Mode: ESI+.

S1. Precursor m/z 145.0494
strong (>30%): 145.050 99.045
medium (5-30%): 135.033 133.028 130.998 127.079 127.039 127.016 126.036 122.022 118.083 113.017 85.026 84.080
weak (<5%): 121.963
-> Losses from the precursor: H2O to 127.039, CH2O2 to 99.045. Eluted at 4.3 min.

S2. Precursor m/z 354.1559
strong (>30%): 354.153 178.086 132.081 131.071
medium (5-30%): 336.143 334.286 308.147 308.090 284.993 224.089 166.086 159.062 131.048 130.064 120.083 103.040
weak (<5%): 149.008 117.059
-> Ion formula probably C17H24NO7+. Eluted at 4.0 min.
Annotated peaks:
- 103.040 C4H7O3+
- 131.071 C6H11O3+
- 132.081 C9H10N+
- 149.008 C4H5O6+
- 166.086 C9H12NO2+
- 178.086 C10H12NO2+
- 308.147 C16H22NO5+
- 336.143 C17H22NO6+
- 354.153 C17H24NO7+ (precursor)

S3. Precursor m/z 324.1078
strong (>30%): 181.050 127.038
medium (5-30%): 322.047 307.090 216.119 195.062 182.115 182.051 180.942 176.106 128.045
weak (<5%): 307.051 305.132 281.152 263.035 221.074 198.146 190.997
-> Ion formula probably C15H18NO7+. Eluted at 4.3 min.
Annotated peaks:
- 127.038 C6H7O3+
- 176.106 C11H14NO+
- 181.050 C9H9O4+

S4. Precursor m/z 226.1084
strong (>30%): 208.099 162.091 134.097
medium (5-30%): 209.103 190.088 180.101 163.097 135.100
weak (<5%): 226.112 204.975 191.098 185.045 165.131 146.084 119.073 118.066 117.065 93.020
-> Ion formula probably C11H16NO4+. This ion alone may not settle the call. Eluted at 4.3 min.

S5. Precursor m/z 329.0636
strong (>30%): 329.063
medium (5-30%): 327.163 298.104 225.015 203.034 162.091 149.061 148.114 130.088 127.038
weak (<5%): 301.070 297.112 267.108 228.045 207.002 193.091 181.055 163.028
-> Ion formula probably C15H14NaO7+. This ion alone may not settle the call. Eluted at 4.3 min.

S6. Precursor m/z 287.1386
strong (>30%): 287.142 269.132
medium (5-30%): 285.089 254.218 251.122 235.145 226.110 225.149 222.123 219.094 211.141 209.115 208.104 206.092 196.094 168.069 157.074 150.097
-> Ion formula probably C16H19N2O3+. Eluted at 3.8 min.

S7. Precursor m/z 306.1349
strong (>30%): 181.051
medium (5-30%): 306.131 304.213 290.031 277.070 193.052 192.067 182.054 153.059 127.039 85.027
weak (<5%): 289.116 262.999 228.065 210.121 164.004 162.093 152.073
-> Candidate ion formulas, none certain: C16H20NO5+, score 0.59. Assuming C16H20NO5+: main product ions: 192.067 C10H10NO3+, 181.051 C9H9O4+, 127.039 C6H7O3+, 85.027 C4H5O2+. Eluted at 4.3 min.

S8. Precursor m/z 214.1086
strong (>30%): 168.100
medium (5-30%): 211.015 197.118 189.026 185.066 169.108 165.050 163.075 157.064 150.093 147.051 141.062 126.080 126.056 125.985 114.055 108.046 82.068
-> Ion C10H16NO4+, likely [M+H]+ of C10H15NO4; structure open. Eluted at 4.0 min.

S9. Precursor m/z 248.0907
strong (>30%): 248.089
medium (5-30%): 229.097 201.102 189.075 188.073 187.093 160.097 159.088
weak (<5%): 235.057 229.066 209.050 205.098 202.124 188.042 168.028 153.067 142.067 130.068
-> The ion is C11H15NNaO4+. This ion alone may not settle the call. Eluted at 4.2 min.

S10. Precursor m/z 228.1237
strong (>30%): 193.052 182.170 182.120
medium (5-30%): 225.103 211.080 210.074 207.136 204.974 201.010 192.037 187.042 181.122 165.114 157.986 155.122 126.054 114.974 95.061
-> Fragments with one fitting formula: 95.061 C5H7N2+. Eluted at 4.1 min.

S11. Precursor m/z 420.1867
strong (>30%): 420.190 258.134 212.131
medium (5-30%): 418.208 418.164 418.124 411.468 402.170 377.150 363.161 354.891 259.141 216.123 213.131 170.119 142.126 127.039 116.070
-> Losses from the precursor: C6H10O5 to 258.134. Fragments with one fitting formula: 170.119 C9H16NO2+, 116.070 C5H10NO2+. Eluted at 3.9 min.

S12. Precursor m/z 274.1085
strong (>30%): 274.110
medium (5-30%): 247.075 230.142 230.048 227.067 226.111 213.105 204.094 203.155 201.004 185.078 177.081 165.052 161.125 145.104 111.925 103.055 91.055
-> Fragments with one fitting formula: 103.055 C8H7+, 91.055 C7H7+. Eluted at 4.1 min.

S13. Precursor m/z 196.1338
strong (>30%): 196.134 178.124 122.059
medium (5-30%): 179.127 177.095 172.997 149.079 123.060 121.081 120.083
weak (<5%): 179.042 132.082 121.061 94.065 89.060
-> Ion formula probably C11H18NO2+. This scan alone may not settle the call. Eluted at 3.9 min.
Annotated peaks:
- 94.065 C6H8N+
- 122.059 C7H8NO+
- 132.082 C9H10N+
- 178.124 C11H16NO+
- 196.134 C11H18NO2+ (precursor)

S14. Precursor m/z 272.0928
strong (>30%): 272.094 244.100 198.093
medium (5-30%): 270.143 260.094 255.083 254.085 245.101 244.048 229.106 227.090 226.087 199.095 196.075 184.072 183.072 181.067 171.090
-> Ion formula probably C15H14NO4+. Eluted at 3.9 min.

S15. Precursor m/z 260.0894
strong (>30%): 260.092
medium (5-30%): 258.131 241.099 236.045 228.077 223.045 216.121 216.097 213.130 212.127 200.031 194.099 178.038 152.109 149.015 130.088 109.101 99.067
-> The ion is C12H15NNaO4+. This ion alone may not settle the call. Eluted at 4.2 min.

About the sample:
Organism or sample type: Mus musculus
Acquired on: Bruker impact HD (Q-TOF)
Preparation in this study: Tissue and biofluid extracts analysed by LC-MS/MS on a Bruker impact HD Q-TOF.
Sample: material: maternal liver; time: embryonic day 17.5; treatment: poly(I:C) (maternal immune stimulation)
Data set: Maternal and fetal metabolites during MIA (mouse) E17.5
Tags: Microbiome, pregnancy, fetomaternal
